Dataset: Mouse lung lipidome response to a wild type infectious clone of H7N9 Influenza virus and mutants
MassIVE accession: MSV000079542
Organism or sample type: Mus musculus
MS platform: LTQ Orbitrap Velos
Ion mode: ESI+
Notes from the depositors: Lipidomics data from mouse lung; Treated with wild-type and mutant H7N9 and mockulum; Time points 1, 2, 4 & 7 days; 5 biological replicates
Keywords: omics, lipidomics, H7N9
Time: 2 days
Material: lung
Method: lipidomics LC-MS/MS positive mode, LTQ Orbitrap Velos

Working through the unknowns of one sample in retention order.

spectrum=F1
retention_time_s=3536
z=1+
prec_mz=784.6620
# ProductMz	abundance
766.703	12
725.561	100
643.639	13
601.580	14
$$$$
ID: Composition C46H90NO8+; not identified further. A better scan would help confirm this. Much of the strong signal is not assigned to this ion.

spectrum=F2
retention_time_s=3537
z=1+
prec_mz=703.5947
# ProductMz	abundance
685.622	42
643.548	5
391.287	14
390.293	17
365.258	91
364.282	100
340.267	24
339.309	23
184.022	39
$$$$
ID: Best ion formula, uncertain: C43H79N2O5+. This ion alone may not settle the call. Confidence 0.57.
Peaks: m/z 364.282 C22H38NO3+; m/z 365.258 C24H33N2O+

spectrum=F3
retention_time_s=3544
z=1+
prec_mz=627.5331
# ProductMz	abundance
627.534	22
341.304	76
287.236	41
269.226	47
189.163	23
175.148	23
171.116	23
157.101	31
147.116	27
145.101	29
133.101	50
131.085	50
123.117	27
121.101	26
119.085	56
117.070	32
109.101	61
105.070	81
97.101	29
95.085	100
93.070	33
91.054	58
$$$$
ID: Best ion formula, uncertain: C41H71O4+.
Peaks: m/z 91.054 C7H7+; m/z 93.070 C7H9+; m/z 95.085 C7H11+; m/z 97.101 C7H13+; m/z 105.070 C8H9+; m/z 109.101 C8H13+; m/z 117.070 C9H9+; m/z 119.085 C9H11+; m/z 121.101 C9H13+; m/z 123.117 C9H15+; m/z 131.085 C10H11+; m/z 133.101 C10H13+; m/z 145.101 C11H13+; m/z 147.116 C11H15+; m/z 157.101 C12H13+; m/z 171.116 C13H15+; m/z 175.148 C13H19+; m/z 189.163 C14H21+; m/z 269.226 C20H29+; m/z 287.236 C20H31O+; m/z 341.304 C21H41O3+; m/z 627.534 precursor

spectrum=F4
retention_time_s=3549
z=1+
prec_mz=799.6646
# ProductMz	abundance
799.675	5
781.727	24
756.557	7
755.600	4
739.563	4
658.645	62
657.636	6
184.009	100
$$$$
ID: Composition C46H92N2O6P+; not identified further.

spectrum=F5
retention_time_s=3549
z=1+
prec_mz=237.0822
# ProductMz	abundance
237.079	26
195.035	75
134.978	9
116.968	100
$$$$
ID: Reads as calcium adduct ion (CaC8H21O3S+). Confidence 0.93.

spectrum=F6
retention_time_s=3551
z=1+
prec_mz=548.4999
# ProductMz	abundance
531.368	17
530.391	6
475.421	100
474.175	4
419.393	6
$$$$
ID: Composition C35H66NO3+; not identified further. A better scan would help confirm this. Much of the strong signal is not assigned to this ion.

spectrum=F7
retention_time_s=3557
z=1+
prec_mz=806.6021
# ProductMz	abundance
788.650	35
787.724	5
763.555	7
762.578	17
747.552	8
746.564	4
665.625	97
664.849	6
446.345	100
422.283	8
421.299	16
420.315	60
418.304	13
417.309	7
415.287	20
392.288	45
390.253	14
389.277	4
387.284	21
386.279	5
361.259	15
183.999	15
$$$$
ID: Best ion formula, uncertain: C47H85NO7P+.

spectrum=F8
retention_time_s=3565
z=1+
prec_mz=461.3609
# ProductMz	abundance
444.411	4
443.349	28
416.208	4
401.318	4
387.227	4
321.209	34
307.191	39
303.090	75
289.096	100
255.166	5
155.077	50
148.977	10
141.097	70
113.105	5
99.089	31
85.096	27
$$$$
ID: Composition C29H49O4+; not identified further. A better scan would help confirm this. Much of the strong signal is not assigned to this ion.

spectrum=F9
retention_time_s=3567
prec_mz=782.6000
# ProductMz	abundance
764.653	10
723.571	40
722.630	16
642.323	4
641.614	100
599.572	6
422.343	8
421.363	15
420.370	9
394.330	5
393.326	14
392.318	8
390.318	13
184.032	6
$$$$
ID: Best ion formula, uncertain: C45H85NO7P+. A better scan would help confirm this. Confidence 0.72.
Peaks: m/z 422.343 C29H44NO+; m/z 599.572 C41H75O2+

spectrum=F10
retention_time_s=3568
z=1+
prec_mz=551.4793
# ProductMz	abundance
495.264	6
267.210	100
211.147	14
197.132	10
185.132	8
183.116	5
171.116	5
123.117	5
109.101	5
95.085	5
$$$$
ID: Best ion formula, uncertain: C38H63O2+. Confidence 0.55.
Peaks: m/z 95.085 C7H11+; m/z 109.101 C8H13+; m/z 123.117 C9H15+; m/z 171.116 C13H15+; m/z 183.116 C14H15+; m/z 185.132 C14H17+; m/z 197.132 C15H17+; m/z 211.147 C16H19+; m/z 267.210 C20H27+
Chance of each structure for C38H62O2 [M+H]+: 18% CCCCCCCCCCCCCCCCCC(=O)OCC=C(C)C=CC=C(C)C=CC1=C(C)C=CCC1(C)C (in silico); 82% other

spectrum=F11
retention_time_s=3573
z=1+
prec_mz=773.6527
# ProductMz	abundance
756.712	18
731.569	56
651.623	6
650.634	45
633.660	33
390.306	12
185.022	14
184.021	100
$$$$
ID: Composition C44H90N2O6P+; not identified further. A better scan would help confirm this. Much of the strong signal is not assigned to this ion.

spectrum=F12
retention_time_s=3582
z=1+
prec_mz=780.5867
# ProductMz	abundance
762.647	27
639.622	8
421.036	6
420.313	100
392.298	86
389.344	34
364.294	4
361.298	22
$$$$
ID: Best ion formula, uncertain: C45H83NO7P+.

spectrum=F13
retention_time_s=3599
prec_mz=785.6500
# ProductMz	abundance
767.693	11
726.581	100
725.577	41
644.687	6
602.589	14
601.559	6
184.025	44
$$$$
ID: A weak lead: SM 40:2;O2, C45H89N2O6P, [M+H]+. A better scan would help confirm this. Confidence 0.69.
Peaks: m/z 726.581 C42H81NO6P+

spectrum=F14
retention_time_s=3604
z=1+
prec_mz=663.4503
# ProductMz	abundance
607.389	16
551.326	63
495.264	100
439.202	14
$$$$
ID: [M+H]+ of C42H63O4P, probably Tris(2,4-di-tert-butylphenyl)phosphate, CC(C)(C)c1ccc(OP(=O)(Oc2ccc(C(C)(C)C)cc2C(C)(C)C)Oc2ccc(C(C)(C)C)cc2C(C)(C)C)c(C(C)(C)C)c1. Confidence 0.80.
Peaks: m/z 439.202 C26H32O4P+; m/z 495.264 C30H40O4P+; m/z 551.326 C34H48O4P+; m/z 607.389 C38H56O4P+
Chance of each structure for C42H63O4P [M+H]+: 80% Tris(2,4-di-tert-butylphenyl)phosphate, CC(C)(C)c1ccc(OP(=O)(Oc2ccc(C(C)(C)C)cc2C(C)(C)C)Oc2ccc(C(C)(C)C)cc2C(C)(C)C)c(C(C)(C)C)c1; 4% tris(3,5-ditert-butylphenyl) phosphate, CC(C)(C)c1cc(OP(=O)(Oc2cc(C(C)(C)C)cc(C(C)(C)C)c2)Oc2cc(C(C)(C)C)cc(C(C)(C)C)c2)cc(C(C)(C)C)c1; 16% other

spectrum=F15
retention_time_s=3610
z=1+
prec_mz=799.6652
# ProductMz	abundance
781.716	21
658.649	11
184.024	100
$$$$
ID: Composition C46H92N2O6P+; not identified further. A better scan would help confirm this.

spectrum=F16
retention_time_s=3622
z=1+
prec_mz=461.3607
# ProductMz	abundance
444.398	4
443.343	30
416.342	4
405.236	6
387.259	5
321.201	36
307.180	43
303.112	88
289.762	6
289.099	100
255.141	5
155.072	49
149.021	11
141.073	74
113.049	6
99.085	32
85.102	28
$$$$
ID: Composition C29H49O4+; not identified further. A better scan would help confirm this. Much of the strong signal is not assigned to this ion.

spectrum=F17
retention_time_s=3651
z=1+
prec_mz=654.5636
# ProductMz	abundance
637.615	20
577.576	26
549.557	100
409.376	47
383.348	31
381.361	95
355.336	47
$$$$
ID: Composition C39H76NO6+; not identified further. A better scan would help confirm this.

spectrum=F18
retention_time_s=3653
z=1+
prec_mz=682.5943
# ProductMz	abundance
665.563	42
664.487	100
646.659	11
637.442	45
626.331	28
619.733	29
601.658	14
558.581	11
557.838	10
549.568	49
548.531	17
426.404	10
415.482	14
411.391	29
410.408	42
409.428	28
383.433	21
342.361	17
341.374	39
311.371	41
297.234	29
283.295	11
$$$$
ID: Best ion formula, uncertain: C41H80NO6+. A better scan would help confirm this.

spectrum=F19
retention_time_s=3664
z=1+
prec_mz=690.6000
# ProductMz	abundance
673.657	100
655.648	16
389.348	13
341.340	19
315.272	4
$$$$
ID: Reads as inorganic or metal-containing ion. Confidence 0.80.

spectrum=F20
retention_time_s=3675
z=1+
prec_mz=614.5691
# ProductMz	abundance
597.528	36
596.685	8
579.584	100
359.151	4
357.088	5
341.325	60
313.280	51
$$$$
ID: Best ion formula, uncertain: C37H76NO5+. A better scan would help confirm this.

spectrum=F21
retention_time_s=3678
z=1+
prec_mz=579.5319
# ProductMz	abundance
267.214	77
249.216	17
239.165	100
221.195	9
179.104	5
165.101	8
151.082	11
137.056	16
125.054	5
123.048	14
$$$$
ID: Composition C37H71O4+; not identified further. A better scan would help confirm this.

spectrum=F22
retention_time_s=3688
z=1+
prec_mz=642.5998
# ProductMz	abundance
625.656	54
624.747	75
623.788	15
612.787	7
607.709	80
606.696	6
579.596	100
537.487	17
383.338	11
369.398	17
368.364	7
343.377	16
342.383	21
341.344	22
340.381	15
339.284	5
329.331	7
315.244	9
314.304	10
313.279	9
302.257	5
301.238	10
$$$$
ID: Best ion formula, uncertain: C39H80NO5+. Much of the strong signal is not assigned to this ion.
